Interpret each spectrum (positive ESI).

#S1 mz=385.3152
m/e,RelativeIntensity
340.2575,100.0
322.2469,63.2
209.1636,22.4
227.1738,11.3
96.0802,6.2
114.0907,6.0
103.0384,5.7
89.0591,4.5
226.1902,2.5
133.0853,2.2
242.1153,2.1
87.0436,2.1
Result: Losses from the precursor: C2H7N to 340.2575. Candidate ion formulas, none certain: C20H41N4O3+, score 0.79. Top candidate: [M+H]+ of C20H40N4O3. Assuming C20H41N4O3+: fragments: 340.2575 C18H34N3O3+, 322.2469 C18H32N3O2+, 227.1738 C12H23N2O2+, 209.1636 C12H21N2O+, 114.0907 C6H12NO+, 103.0384 C4H7O3+, 96.0802 C6H10N+. Retention 3.4 min.

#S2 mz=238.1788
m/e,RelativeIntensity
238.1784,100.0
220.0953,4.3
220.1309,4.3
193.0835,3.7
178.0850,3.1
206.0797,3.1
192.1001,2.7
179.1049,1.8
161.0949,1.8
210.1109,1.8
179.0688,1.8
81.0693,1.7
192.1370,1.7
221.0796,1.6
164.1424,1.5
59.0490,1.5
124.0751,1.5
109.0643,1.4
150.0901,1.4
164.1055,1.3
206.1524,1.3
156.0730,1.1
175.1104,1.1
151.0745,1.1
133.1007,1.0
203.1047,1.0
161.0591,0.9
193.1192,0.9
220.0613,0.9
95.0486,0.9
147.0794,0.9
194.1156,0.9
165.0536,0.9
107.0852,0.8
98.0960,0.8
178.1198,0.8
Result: Best ion formula, uncertain: C14H24NO2+. Another ion of the same compound would help confirm this. Retention 3.5 min.

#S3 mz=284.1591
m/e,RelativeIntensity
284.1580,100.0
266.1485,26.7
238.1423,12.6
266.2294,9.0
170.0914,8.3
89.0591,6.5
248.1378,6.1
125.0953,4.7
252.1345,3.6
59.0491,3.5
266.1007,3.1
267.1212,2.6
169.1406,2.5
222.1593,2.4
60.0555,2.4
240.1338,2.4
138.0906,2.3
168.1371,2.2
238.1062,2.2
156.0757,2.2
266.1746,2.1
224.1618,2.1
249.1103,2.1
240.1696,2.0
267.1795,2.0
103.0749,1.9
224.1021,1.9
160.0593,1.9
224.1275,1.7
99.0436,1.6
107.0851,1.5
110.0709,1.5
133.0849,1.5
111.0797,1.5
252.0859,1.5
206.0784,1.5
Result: Best ion formula, uncertain: C13H22N3O4+. Another ion of the same compound would help confirm this. Retention 3.5 min.
Peak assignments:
  59.0491 C3H7O+
  89.0591 C4H9O2+
  99.0436 C5H7O2+
  103.0749 C5H11O2+
  107.0851 C8H11+
  110.0709 C5H8N3+
  111.0797 C7H11O+
  125.0953 C8H13O+
  133.0849 C6H13O3+
  138.0906 C8H12NO+
  156.0757 C6H10N3O2+
  160.0593 C6H10NO4+
  168.1371 C10H18NO+
  170.0914 C7H12N3O2+
  222.1593 C12H20N3O+
  224.1021 C10H14N3O3+
  224.1275 C12H18NO3+
  238.1062 C12H16NO4+
  240.1338 C11H18N3O3+
  240.1696 C12H22N3O2+
  248.1378 C13H18N3O2+
  266.1485 C13H20N3O3+
  284.1580 precursor

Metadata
Source given for the study: environmental samples
Extract: PPL solid-phase extraction
Method: laboratory 30
Material: algae extract 45% in marine DOM
Study: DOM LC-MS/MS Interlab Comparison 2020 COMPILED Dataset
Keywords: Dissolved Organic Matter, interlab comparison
